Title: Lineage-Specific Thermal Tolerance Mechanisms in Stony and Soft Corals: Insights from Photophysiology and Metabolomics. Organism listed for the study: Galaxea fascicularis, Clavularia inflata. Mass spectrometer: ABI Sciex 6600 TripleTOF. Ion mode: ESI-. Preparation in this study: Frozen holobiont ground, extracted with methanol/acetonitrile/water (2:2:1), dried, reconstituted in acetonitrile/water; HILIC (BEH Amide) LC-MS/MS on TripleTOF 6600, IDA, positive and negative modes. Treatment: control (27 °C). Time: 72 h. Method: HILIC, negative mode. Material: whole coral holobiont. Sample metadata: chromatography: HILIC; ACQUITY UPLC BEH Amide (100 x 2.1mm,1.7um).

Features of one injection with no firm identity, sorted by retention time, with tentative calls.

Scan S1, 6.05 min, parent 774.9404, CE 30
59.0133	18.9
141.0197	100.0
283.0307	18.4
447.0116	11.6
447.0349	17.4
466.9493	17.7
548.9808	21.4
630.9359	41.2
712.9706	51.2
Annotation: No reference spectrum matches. No confident formula. By mass alone: 141.0197 C6H5O4-, 59.0133 C2H3O2-.

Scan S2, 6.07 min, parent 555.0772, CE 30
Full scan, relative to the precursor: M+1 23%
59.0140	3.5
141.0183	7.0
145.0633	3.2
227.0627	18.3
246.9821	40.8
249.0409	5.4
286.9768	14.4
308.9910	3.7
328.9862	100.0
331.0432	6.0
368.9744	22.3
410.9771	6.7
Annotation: Likely inorganic or metal-containing ion.

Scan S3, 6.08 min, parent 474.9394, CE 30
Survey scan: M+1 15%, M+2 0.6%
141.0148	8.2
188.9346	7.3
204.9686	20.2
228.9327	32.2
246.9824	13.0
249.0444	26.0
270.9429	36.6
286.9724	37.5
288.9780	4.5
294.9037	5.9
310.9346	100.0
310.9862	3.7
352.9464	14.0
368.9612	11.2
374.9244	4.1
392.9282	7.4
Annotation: Likely inorganic or metal-containing ion.

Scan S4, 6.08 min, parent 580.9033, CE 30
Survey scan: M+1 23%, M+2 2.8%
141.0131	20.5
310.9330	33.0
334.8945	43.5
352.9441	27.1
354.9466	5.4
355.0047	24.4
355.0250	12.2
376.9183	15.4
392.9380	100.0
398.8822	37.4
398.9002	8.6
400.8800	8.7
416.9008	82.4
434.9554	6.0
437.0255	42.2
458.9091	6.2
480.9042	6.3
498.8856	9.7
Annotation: Likely inorganic or metal-containing ion.

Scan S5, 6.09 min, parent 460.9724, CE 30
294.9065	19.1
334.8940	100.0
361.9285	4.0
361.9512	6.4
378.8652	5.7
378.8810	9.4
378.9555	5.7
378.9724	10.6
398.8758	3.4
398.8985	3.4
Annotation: Likely inorganic or metal-containing ion.

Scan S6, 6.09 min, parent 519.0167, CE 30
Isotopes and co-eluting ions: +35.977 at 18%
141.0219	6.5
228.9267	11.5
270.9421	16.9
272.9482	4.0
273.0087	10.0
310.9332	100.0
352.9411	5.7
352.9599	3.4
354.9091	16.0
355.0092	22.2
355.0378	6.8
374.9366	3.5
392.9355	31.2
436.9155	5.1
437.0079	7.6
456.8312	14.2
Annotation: Likely inorganic or metal-containing ion.

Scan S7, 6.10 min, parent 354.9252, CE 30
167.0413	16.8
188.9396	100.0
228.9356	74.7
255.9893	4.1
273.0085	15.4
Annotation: Likely inorganic or metal-containing ion. The spectrum may be mixed.

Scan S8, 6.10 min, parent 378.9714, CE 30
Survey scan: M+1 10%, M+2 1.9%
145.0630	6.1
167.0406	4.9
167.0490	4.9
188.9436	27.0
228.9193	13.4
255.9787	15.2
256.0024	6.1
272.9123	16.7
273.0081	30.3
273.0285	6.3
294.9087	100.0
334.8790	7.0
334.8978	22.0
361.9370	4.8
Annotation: Likely inorganic or metal-containing ion.

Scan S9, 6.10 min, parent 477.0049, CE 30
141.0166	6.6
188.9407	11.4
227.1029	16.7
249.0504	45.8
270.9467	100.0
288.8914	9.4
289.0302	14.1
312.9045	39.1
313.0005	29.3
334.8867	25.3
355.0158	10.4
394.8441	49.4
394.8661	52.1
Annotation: Likely inorganic or metal-containing ion. This scan alone may not settle the call.

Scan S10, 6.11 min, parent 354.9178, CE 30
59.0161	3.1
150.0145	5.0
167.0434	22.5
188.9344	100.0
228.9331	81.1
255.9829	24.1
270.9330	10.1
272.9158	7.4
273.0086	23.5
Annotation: Likely inorganic or metal-containing ion. The spectrum may be mixed.

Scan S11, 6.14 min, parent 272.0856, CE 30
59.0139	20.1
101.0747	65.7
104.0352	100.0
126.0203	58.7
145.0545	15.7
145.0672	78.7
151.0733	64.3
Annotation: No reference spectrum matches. No confident formula. By mass alone: 104.0352 C3H6NO3-, 59.0139 C2H3O2-.

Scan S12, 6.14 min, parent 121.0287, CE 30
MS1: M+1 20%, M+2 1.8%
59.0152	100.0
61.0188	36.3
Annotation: Ion formula probably C7H5O2-. This scan alone may not settle the call.

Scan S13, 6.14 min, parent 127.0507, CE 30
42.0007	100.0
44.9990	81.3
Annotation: Composition C5H7N2O2-; not identified further. This scan alone may not settle the call. Much of the strong signal is not assigned to this ion.

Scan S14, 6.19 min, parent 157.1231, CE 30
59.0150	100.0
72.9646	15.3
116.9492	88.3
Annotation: Composition C9H17O2-; not identified further. This scan alone may not settle the call. Much of the strong signal is not assigned to this ion. The spectrum may be mixed.

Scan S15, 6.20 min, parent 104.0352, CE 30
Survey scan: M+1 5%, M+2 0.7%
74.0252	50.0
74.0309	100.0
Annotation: Likely formula C3H7NO3 ([M-H]-, ion C3H6NO3-). Much of the strong signal is not assigned to this ion.
